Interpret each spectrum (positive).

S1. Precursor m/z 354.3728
83.0868 : 40, 85.1023 : 41 = C6H13+, 89.0612 : 42, 95.0863 : 13 = C7H11+, 107.0868 : 13, 133.0876 : 50, 158.1537 : 200 = C9H20NO+ (C14H28 lost), 159.1591 : 16, 283.1788 : 63, 284.2950 : 129 = C18H38NO+ (C5H10 lost), 308.9049 : 49, 312.3308 : 16, 313.3318 : 16, 354.3726 : 1000 = C23H48NO+ (precursor)
Annotation: Ion C23H48NO+, likely [M+H]+ of C23H47NO; structure open. Elutes at 392 s.
Possible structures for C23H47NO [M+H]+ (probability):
- N-(3-methylbutyl)octadecanamide, CCCCCCCCCCCCCCCCCC(=O)NCCC(C)C, p=0.08
- CCCCCCCCCCCCCCNC(=O)CCCCCCCC (in silico), p=0.05
- something else, p=0.87

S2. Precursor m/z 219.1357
95.0608 : 338 = C5H7N2+ (C5H8N4 lost), 109.0763 : 377 = C6H9N2+ (C4H6N4 lost), 110.0717 : 569 = C5H8N3+ (C5H7N3 lost), 112.0872 : 607 = C5H10N3+ (C5H5N3 lost), 136.0869 : 707 = C7H10N3+ (C3H5N3 lost), 137.0821 : 897 = C6H9N4+ (C4H6N2 lost), 138.1041 : 336, 161.0821 : 423 = C8H9N4+ (C2H6N2 lost), 162.1047 : 318, 177.1133 : 545, 178.1087 : 738 = C8H12N5+ (C2H3N lost), 179.0924 : 1000, 202.1087 : 340 = C10H12N5+ (NH3 lost), 219.1366 : 741 = C10H15N6+ (precursor)
Annotation: The ion is C10H15N6+. Elutes at 406 s.

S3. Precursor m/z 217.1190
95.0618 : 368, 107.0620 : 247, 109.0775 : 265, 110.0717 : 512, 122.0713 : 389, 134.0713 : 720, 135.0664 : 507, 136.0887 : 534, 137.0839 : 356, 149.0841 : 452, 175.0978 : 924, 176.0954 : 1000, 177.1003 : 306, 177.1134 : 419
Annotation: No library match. No confident formula. Fragments with one fitting formula: 134.0713 C7H8N3+, 122.0713 C6H8N3+, 110.0717 C5H8N3+. Elutes at 397 s.

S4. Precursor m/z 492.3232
85.1025 : 100, 251.0468 : 395 = C12H12O4P+, 307.1090 : 541 = C16H20O4P+ (C12H27N lost), 308.1179 : 123 = C16H21O4P+•, 363.1717 : 1000 = C20H28O4P+ (C8H19N lost), 364.1745 : 262, 379.8084 : 66, 419.2341 : 359 = C24H36O4P+ (C4H11N lost), 420.2462 : 80, 475.2967 : 183 = C28H44O4P+ (NH3 lost)
Annotation: [M+NH4]+ of C28H43O4P; best candidate, uncertain: bis(2,4-ditert-butylphenyl) hydrogen phosphate, CC(C)(C)c1ccc(OP(=O)(O)Oc2ccc(C(C)(C)C)cc2C(C)(C)C)c(C(C)(C)C)c1. Class: Organic phosphoric acids and derivatives. Elutes at 388 s.
Possible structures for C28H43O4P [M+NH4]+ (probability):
- bis(2,4-ditert-butylphenyl) hydrogen phosphate, CC(C)(C)c1ccc(OP(=O)(O)Oc2ccc(C(C)(C)C)cc2C(C)(C)C)c(C(C)(C)C)c1, p=0.63
- bis(2,6-ditert-butylphenyl) hydrogen phosphate, CC(C)(C)c1cccc(C(C)(C)C)c1OP(=O)(O)Oc1c(C(C)(C)C)cccc1C(C)(C)C, p=0.04
- bis(3,5-ditert-butylphenyl) hydrogen phosphate, CC(C)(C)c1cc(OP(=O)(O)Oc2cc(C(C)(C)C)cc(C(C)(C)C)c2)cc(C(C)(C)C)c1, p=0.03
- something else, p=0.30

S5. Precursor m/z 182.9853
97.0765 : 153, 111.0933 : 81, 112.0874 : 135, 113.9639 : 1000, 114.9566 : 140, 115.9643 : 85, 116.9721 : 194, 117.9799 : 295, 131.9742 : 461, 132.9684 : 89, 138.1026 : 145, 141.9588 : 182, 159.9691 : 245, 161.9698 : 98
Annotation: Likely inorganic or metal-containing ion. Elutes at 389 s.

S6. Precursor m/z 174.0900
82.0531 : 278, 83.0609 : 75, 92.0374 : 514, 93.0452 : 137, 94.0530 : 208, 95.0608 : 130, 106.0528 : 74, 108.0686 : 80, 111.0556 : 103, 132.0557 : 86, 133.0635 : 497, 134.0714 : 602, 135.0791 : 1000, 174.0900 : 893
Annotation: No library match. No confident formula. Fragments with one fitting formula: 134.0714 C7H8N3+, 132.0557 C7H6N3+. Elutes at 399 s.

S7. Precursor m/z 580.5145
85.1018 : 240 = C6H13+, 89.0602 : 1000, 90.0642 : 54, 133.0860 : 559, 177.1120 : 224, 195.1250 : 62, 283.1745 : 443, 284.1838 : 58, 423.3317 : 116 = C22H47O7+ (C10H23N lost)
Annotation: Ion C32H70NO7+, likely [M+NH4]+ of C32H66O7; structure open. Class: Organooxygen compounds. Elutes at 392 s.
Possible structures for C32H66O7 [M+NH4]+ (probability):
- CCCCCCCCCCOCCOCCOCCOCCOCCOCCOCCCCCCCCCC, p=0.10
- CCCCCCCCCCCCCCCCCCCCOCCOCCOCCOCCOCCOCCO (in silico), p=0.10
- something else, p=0.80

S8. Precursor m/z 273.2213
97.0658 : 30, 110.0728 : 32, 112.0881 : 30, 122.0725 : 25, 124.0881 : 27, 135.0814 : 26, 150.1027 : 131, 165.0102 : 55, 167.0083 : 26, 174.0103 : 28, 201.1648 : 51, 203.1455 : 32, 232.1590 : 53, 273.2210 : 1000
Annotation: Tentative composition C19H29O+. A better scan would help confirm this. Elutes at 399 s.

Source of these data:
MS platform: Q Exactive
Run type: blank
Study: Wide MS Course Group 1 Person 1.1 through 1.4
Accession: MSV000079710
